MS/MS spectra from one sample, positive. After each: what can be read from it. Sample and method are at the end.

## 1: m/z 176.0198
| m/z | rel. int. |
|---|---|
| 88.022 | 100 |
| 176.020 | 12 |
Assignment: Ion formula C6H10NOS2+; adduct and structure open. A better scan would help confirm this. RT = 4.0 min.
Chance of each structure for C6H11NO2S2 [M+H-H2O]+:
- 3-(dimethylcarbamothioylsulfanyl)propanoic acid, CN(C)C(=S)SCCC(=O)O, p=0.24
- none of these, p=0.76
Peak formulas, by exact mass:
- 176.020 C6H10NOS2+ (precursor)
- 88.022 C3H6NS+ (C3H4OS lost)

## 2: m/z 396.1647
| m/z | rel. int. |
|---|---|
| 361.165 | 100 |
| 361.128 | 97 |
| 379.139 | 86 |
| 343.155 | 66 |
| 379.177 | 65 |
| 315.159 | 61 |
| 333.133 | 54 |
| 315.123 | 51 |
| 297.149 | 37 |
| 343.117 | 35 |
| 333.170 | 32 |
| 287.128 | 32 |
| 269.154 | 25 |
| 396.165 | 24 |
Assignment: Likely formula C19H22O8 ([M+NH4]+, ion C19H26NO8+). RT = 5.2 min.
Peak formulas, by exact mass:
- 396.165 C19H26NO8+ (precursor)
- 379.139 C19H23O8+ (NH3 lost)
- 361.128 C19H21O7+ (H2O + NH3 lost)
- 343.117 C19H19O6+ (2 H2O + NH3 lost)
- 333.133 C18H21O6+ (CH5NO2 lost)
- 315.123 C18H19O5+ (CH7NO3 lost)
- 287.128 C17H19O4+
- 269.154 C18H21O2+

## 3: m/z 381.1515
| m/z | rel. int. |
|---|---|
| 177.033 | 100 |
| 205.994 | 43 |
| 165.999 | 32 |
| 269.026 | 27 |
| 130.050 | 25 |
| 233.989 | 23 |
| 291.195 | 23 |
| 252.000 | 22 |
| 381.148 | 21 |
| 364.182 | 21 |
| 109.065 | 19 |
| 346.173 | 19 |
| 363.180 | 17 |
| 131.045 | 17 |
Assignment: Best ion formula, uncertain: C15H29N2O5S2+. RT = 7.3 min.
Peak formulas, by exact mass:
- 381.148 C15H29N2O5S2+ (precursor)
- 269.026 C7H13N2O5S2+
- 252.000 C7H10NO5S2+
- 205.994 C6H8NO3S2+
- 165.999 C4H8NO2S2+
- 131.045 C4H7N2O3+
- 130.050 C5H8NO3+
- 109.065 C7H9O+

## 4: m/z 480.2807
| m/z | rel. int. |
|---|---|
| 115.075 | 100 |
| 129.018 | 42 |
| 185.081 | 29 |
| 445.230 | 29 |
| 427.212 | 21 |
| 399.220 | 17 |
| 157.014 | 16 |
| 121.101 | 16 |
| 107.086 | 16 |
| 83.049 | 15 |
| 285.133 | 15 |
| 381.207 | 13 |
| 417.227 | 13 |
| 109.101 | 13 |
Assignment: Likely formula C22H38O10 ([M+NH4]+, ion C22H42NO10+). RT = 7.8 min.
Peak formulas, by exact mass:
- 185.081 C9H13O4+
- 157.014 C6H5O5+
- 129.018 C5H5O4+
- 121.101 C9H13+
- 115.075 C6H11O2+
- 109.101 C8H13+
- 107.086 C8H11+
- 83.049 C5H7O+

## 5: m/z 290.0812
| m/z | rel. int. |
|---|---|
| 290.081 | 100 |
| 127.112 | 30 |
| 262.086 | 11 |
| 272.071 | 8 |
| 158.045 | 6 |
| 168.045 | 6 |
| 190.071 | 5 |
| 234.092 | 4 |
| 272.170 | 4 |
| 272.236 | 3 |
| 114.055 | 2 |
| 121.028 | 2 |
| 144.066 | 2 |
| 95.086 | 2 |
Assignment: Mass differences fit H2O to 272.071, CO to 262.086. Low-mass fragments fit 158.045 C6H8NO4+, 144.066 C6H10NO3+, 127.112 C8H15O+, 114.055 C5H8NO2+, 95.086 C7H11+. RT = 7.9 min

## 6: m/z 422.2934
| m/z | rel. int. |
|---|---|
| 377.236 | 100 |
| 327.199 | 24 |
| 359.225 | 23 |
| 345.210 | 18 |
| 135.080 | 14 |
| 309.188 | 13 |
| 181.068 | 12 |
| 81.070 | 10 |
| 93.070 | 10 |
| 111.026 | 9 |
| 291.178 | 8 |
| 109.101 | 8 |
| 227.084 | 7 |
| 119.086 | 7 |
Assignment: Tentative formulas, best first: C21H44NO5S+ 0.61. Under C21H44NO5S+: assigned ions: 377.236 C19H37O5S+, 359.225 C19H35O4S+, 345.210 C18H33O4S+, 327.199 C18H31O3S+, 309.188 C18H29O2S+, 291.178 C18H27OS+, 181.068 C10H13OS+, 135.080 C9H11O+, 119.086 C9H11+, 111.026 C6H7S+, 109.101 C8H13+, 93.070 C7H9+, 81.070 C6H9+. Mass differences fit C2H7N to 377.236. RT = 8.6 min

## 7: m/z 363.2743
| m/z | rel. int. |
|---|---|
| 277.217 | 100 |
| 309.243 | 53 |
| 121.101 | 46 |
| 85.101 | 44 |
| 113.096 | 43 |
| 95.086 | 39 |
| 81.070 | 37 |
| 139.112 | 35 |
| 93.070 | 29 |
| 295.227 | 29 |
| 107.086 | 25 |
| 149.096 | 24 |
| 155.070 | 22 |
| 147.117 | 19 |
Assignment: Tentatively methyl 9,10,12,13-tetrahydroxyoctadecanoate, CCCCCC(O)C(O)CC(O)C(O)CCCCCCCC(=O)OC or a related isomer (C19H38O6, [M+H]+). RT = 8.7 min.
Chance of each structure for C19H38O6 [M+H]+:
- methyl 9,10,12,13-tetrahydroxyoctadecanoate, CCCCCC(O)C(O)CC(O)C(O)CCCCCCCC(=O)OC, p=0.22
- none of these, p=0.78
Peak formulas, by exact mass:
- 309.243 C19H33O3+ (3 H2O lost)
- 295.227 C18H31O3+ (CH8O3 lost)
- 277.217 C18H29O2+ (CH10O4 lost)
- 155.070 C8H11O3+
- 149.096 C10H13O+
- 147.117 C11H15+
- 139.112 C9H15O+
- 121.101 C9H13+
- 113.096 C7H13O+
- 107.086 C8H11+
- 95.086 C7H11+
- 93.070 C7H9+
- 85.101 C6H13+
- 81.070 C6H9+

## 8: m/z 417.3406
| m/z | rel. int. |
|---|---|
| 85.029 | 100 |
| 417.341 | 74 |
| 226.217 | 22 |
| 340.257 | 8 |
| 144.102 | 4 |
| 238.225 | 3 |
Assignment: Likely the lipid CAR 16:0;O (C23H45NO5, [M+H]+). The selected precursor is its M+1 isotope peak. RT = 9.0 min

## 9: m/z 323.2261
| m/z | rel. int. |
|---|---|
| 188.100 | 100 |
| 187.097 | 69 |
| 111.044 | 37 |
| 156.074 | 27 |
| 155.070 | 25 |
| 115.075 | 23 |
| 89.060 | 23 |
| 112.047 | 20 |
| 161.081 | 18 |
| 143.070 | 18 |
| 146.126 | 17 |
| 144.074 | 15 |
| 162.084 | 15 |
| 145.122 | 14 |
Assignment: Best ion formula, uncertain: C15H32NO6+. The selected precursor is its M+1 isotope peak. RT = 9.5 min

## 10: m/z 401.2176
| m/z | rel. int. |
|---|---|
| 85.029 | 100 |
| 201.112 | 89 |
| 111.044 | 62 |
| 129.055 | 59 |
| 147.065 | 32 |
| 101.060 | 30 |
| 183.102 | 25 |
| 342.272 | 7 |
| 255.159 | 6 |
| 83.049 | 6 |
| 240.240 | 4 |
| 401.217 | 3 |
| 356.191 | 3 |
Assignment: Best ion formula, uncertain: C20H33O8+. RT = 11.5 min.
Peak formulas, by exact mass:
- 401.217 C20H33O8+ (precursor)
- 255.159 C14H23O4+
- 201.112 C10H17O4+
- 183.102 C10H15O3+
- 147.065 C6H11O4+
- 129.055 C6H9O3+
- 111.044 C6H7O2+
- 101.060 C5H9O2+
- 85.029 C4H5O2+
- 83.049 C5H7O+

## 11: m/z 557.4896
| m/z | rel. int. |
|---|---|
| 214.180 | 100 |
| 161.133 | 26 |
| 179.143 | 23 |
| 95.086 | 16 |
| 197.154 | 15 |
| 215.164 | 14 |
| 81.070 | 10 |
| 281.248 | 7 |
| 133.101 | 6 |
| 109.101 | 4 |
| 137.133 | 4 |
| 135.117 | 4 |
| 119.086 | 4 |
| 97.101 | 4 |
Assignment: Best ion formula, uncertain: C32H65N2O5+. Another ion of the same compound would help confirm this. RT = 11.5 min.
Peak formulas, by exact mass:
- 281.248 C18H33O2+
- 215.164 C12H23O3+
- 214.180 C12H24NO2+
- 197.154 C12H21O2+
- 179.143 C12H19O+
- 161.133 C12H17+
- 137.133 C10H17+
- 135.117 C10H15+
- 133.101 C10H13+
- 119.086 C9H11+
- 109.101 C8H13+
- 95.086 C7H11+
- 81.070 C6H9+

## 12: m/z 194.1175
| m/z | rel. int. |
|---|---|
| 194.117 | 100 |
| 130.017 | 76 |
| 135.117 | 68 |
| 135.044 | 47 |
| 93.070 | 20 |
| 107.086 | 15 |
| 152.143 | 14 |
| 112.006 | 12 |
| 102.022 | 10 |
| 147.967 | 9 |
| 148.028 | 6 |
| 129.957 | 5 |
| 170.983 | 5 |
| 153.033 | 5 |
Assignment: Ion formula C11H16NO2+; adduct and structure open. A better scan would help confirm this. RT = 13.1 min.
Peak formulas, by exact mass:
- 194.117 C11H16NO2+ (precursor)
- 135.117 C10H15+ (CHNO2 lost)
- 135.044 C8H7O2+ (C3H9N lost)
- 107.086 C8H11+ (C3H5NO2 lost)
- 93.070 C7H9+

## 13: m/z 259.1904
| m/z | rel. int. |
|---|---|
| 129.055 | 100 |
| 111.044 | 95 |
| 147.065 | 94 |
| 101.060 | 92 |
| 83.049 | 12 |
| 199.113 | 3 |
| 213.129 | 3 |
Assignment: [M+H]+ of C14H26O4; probably Mono(2-ethylhexyl) adipate, CCCCC(CC)COC(=O)CCCCC(=O)O or a near isomer. Class: Fatty Acyls. RT = 15.0 min.
Chance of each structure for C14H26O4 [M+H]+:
- Mono(2-ethylhexyl) adipate, CCCCC(CC)COC(=O)CCCCC(=O)O, p=0.31
- Diisobutyl adipate, CC(C)COC(=O)CCCCC(=O)OCC(C)C, p=0.04
- none of these, p=0.65
Peak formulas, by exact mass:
- 147.065 C6H11O4+
- 129.055 C6H9O3+
- 111.044 C6H7O2+
- 101.060 C5H9O2+
- 83.049 C5H7O+

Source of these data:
Source given for the study: environmental samples
MS platform: Q Exactive
Study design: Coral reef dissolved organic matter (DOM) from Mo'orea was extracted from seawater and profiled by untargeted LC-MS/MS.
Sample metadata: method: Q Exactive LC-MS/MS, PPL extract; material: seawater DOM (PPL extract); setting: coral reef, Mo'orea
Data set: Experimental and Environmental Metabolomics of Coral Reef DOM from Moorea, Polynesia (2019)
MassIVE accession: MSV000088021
